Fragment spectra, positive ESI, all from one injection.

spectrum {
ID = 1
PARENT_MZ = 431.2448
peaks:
86.096		76 C5H12N+
87.100		7
123.043		7 C7H7O2+
132.100		63
139.037		10
151.038		49
156.099		8
157.131		19
159.074		100
183.111		15 C9H15N2O2+
187.069		46
201.120		55
203.137		45 C9H19N2O3+
229.115		94 C5H17N4O6+
230.117		7
254.145		13
300.152		18
303.082		36
}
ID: C19H35N4O7+; most likely C19H34N4O7 as [M+H]+. No structure assigned. Confidence 0.98. Observed at 2.9 min.

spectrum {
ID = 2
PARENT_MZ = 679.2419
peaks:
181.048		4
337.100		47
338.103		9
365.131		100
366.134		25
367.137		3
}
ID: Candidate ion formulas, none certain: C36H39O13+ (95% of fragment height). Observed at 3.0 min.

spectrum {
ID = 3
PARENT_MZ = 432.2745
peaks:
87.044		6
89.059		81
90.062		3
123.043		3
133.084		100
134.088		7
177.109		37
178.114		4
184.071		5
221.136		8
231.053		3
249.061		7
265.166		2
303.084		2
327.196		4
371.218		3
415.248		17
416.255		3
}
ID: The ion is C18H42NO10+. Some main peaks are unassigned, so the spectrum may be mixed. Observed at 3.0 min.

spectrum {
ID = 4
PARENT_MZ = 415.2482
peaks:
89.059		100 C4H9O2+ from *CCOCCO
90.063		5
123.044		4
123.115		5 C9H15+
133.084		65
134.087		6
175.093		4
177.109		15
202.101		10
211.069		4
231.054		3
239.061		4
239.125		7
241.103		6
249.059		6
355.132		4
373.133		4
413.167		4
}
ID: [M+H]+ of C18H38O10, probably Nonaethylene glycol, OCCOCCOCCOCCOCCOCCOCCOCCOCCO. Confidence 0.80. Observed at 3.0 min.
Candidates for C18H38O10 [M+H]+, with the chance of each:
  Nonaethylene glycol, OCCOCCOCCOCCOCCOCCOCCOCCOCCO 80%
  other 20%

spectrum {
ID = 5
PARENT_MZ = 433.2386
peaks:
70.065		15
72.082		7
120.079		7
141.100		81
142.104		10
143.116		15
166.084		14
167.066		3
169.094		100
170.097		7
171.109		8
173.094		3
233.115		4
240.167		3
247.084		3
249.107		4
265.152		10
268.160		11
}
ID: Low-mass fragments fit 72.082 C4H10N+, 70.065 C4H8N+. Observed at 3.1 min.

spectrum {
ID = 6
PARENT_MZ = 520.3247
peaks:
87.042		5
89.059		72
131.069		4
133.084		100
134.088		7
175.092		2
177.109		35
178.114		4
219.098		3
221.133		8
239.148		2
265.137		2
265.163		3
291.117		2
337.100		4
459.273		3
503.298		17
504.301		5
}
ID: Mass differences fit NH3 to 503.298. Low-mass fragments fit 89.059 C4H9O2+. Observed at 3.2 min.

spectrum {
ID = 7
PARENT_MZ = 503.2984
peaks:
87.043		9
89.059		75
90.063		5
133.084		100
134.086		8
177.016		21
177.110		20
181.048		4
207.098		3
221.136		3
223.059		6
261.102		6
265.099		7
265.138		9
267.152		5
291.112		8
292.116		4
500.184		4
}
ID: Low-mass fragments fit 89.059 C4H9O2+, 87.043 C4H7O2+. Observed at 3.2 min.

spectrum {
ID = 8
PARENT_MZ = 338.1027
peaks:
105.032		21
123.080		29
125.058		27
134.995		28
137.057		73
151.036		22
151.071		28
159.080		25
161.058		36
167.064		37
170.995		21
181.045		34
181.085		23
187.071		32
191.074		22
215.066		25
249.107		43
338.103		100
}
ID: Candidate ion formulas, none certain: C11H20N3O7S+ (96% of fragment height). Observed at 3.3 min.

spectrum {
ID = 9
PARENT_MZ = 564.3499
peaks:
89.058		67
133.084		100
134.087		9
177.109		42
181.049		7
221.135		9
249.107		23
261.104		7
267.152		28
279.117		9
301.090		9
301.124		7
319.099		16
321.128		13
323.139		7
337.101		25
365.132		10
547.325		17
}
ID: Mass differences fit NH3 to 547.325. Low-mass fragments fit 89.058 C4H9O2+. Observed at 3.3 min.

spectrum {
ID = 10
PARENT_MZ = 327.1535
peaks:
122.035		6
131.047		17 C4H7N2O3+ (loss of C11H16O3)
133.062		18 C4H9N2O3+ (loss of C11H14O3)
135.079		9
137.058		100 C3H9N2O4+ (loss of C12H14O2)
138.060		8
145.063		9 C5H9N2O3+ (loss of C10H14O3)
151.074		9 C9H11O2+ (loss of C6H12N2O4)
163.072		35 C5H11N2O4+ (loss of C10H12O2)
185.047		9 C8H9O5+ (loss of C7H14N2O)
203.055		12 C8H11O6+ (loss of C7H12N2)
229.072		13 C10H13O6+ (loss of C5H10N2)
235.107		8 C12H15N2O3+ (loss of C3H8O3)
247.079		17
283.115		14 C14H19O6+ (loss of CH4N2)
301.128		18
307.195		8
325.197		21
}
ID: Tentative composition C15H23N2O6+. This ion alone may not settle the call. Confidence 0.52. Observed at 3.4 min.

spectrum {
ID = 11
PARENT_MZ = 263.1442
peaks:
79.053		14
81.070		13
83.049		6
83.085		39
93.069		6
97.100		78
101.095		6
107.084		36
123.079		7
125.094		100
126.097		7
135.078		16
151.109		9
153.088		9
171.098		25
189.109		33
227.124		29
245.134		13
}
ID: Mass differences fit H2O to 245.134, 2 H2O to 227.124. Low-mass fragments fit 97.100 C7H13+, 83.085 C6H11+. Observed at 3.4 min.

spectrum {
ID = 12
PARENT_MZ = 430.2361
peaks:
81.070		3
84.081		3
99.043		5
102.090		4
115.037		13 C3H8NaO3+
123.115		15
159.063		33 C5H12NaO4+
176.088		5
181.048		2
216.119		100 C8H19NNaO4+
217.123		12
242.136		5 C10H21NNaO4+ (loss of C11H12N2O)
245.068		3
263.074		4
301.089		3
301.126		3
319.101		4
430.236		12 C21H33N3NaO5+ (precursor)
}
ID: Tentative composition C21H33N3NaO5+. This ion alone may not settle the call. Confidence 0.63. Observed at 3.4 min.

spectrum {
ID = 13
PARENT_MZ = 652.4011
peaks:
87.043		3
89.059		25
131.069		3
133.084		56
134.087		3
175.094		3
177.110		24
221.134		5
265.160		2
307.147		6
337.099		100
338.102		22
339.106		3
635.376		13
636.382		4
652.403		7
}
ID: Mass differences fit NH3 to 635.376. Low-mass fragments fit 89.059 C4H9O2+. Observed at 3.5 min.

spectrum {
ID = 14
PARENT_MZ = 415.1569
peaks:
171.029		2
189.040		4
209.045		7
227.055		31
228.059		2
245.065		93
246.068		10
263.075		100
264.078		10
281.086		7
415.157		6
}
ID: No confident match or formula. Observed at 3.5 min.

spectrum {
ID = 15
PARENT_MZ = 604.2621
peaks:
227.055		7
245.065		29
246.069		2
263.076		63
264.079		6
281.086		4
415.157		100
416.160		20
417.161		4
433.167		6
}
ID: Candidate ion formulas, none certain: C27H42NO14+ (97% of fragment height). Observed at 3.5 min.

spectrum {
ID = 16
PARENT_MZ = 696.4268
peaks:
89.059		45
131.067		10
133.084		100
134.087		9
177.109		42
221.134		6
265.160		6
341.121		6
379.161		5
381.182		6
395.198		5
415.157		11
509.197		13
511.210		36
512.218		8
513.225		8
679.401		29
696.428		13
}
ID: Mass differences fit NH3 to 679.401. Low-mass fragments fit 89.059 C4H9O2+. Observed at 3.6 min.

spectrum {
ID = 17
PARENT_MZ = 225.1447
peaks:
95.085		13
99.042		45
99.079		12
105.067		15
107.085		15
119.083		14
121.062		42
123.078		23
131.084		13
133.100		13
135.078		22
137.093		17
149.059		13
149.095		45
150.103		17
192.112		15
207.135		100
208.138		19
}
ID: Mass differences fit H2O to 207.135. Observed at 3.6 min.

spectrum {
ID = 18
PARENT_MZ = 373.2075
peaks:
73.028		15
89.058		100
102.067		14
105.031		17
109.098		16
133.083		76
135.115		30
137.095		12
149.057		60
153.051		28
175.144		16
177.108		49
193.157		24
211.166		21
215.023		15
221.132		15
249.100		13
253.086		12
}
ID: Low-mass fragments fit 89.058 C4H9O2+, 73.028 C3H5O2+. Observed at 3.6 min.

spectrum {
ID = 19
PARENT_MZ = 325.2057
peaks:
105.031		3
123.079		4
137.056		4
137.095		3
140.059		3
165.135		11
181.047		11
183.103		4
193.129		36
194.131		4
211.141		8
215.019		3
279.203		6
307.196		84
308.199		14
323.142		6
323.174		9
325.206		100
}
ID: Candidate ion formulas, none certain: C12H29N4O6+ (77% of fragment height). Mass differences fit H2O to 307.196. Observed at 3.6 min.

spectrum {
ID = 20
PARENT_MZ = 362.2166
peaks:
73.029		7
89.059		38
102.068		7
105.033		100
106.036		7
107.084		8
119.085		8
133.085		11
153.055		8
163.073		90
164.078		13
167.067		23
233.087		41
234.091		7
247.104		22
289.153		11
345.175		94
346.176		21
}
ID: Low-mass fragments fit 89.059 C4H9O2+, 73.029 C3H5O2+. Observed at 3.6 min.

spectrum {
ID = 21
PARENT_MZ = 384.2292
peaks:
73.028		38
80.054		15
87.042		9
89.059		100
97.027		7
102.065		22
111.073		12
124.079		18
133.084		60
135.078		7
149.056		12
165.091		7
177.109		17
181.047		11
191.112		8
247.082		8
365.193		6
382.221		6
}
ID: Low-mass fragments fit 89.059 C4H9O2+, 87.042 C4H7O2+, 73.028 C3H5O2+. Observed at 3.7 min.

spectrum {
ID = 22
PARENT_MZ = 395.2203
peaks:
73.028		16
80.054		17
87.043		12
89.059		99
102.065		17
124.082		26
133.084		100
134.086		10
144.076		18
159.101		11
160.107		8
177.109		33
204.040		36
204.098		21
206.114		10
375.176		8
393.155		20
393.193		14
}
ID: Low-mass fragments fit 89.059 C4H9O2+, 87.043 C4H7O2+, 73.028 C3H5O2+. Observed at 3.7 min.

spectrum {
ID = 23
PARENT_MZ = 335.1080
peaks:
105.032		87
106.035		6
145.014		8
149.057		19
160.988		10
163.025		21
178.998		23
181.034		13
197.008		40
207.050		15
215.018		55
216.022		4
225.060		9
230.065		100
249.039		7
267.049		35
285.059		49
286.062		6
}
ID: Likely metal adduct ion. Confidence 0.52. Observed at 3.7 min.

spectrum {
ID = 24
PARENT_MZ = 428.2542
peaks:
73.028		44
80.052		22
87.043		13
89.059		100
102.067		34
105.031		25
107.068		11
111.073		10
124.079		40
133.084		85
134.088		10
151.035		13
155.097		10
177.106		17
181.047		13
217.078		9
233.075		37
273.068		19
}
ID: Low-mass fragments fit 89.059 C4H9O2+, 87.043 C4H7O2+, 73.028 C3H5O2+. Observed at 3.8 min.

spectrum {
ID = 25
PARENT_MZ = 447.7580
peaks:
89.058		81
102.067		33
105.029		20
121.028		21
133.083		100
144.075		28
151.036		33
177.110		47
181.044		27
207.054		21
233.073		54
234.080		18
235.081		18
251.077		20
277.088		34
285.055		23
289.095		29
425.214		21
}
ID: Low-mass fragments fit 144.075 C5H10N3O2+, 89.058 C4H9O2+. Observed at 3.8 min.

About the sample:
Species: Homo sapiens
Acquired on: maXis
Preparation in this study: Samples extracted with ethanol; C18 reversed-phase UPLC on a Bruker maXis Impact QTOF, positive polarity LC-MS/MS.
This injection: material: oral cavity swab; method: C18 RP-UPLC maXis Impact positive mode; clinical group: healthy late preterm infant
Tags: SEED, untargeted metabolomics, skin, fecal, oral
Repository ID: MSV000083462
